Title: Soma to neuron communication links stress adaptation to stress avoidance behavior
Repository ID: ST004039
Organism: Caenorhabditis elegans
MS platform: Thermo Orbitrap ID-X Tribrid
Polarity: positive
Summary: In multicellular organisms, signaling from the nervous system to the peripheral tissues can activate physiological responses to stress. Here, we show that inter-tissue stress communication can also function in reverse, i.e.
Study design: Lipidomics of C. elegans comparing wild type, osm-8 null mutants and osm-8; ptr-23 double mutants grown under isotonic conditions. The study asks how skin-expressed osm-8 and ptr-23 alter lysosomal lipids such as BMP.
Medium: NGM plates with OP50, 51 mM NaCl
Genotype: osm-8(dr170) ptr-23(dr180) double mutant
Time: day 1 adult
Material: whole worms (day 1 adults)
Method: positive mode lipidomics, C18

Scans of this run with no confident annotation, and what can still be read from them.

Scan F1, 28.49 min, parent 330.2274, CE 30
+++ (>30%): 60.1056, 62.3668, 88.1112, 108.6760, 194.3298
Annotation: The ion is C17H32NO5+. A better scan would help confirm this. Some main peaks are unassigned, so the spectrum may be mixed. The spectrum may be mixed.

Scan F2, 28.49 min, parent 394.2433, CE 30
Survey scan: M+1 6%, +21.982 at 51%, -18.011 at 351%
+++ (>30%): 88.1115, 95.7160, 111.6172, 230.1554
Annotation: Ion formula probably C18H36NO8+. This ion alone may not settle the call. Some main peaks are unassigned, so the spectrum may be mixed.

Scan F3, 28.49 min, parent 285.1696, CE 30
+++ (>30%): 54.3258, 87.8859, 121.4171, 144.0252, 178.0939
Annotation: The ion is C15H25O5+. This ion alone may not settle the call. Some main peaks are unassigned, so the spectrum may be mixed. The spectrum may be mixed.

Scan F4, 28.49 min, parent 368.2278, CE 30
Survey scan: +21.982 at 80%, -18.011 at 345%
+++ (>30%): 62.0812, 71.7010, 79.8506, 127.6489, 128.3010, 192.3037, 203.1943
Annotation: Ion formula probably C16H34NO8+. This ion alone may not settle the call. Some main peaks are unassigned, so the spectrum may be mixed.

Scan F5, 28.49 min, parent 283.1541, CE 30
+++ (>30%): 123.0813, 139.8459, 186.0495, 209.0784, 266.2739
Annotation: Ion formula probably C15H23O5+. This ion alone may not settle the call. Some main peaks are unassigned, so the spectrum may be mixed. The spectrum may be mixed.

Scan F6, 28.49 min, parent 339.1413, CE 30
+++ (>30%): 74.0611, 99.0137, 111.0788 [C5H12NaO+], 123.0801 [C8H11O+], 137.0578 [C6H10NaO2+], 339.1403 [precursor]
Annotation: C15H24NaO7+; most likely C15H24O7 as [M+Na]+. No structure assigned. This ion alone may not settle the call. The spectrum may be mixed.

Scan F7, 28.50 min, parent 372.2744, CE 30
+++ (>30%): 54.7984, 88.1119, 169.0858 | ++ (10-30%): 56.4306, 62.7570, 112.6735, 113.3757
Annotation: The ion is C20H38NO5+. Some main peaks are unassigned, so the spectrum may be mixed. The spectrum may be mixed.

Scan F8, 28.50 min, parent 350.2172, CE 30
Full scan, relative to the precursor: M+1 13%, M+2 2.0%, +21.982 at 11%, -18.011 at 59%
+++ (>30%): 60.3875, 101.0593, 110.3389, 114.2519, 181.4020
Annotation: The ion is C16H32NO7+. A better scan would help confirm this. Some main peaks are unassigned, so the spectrum may be mixed.
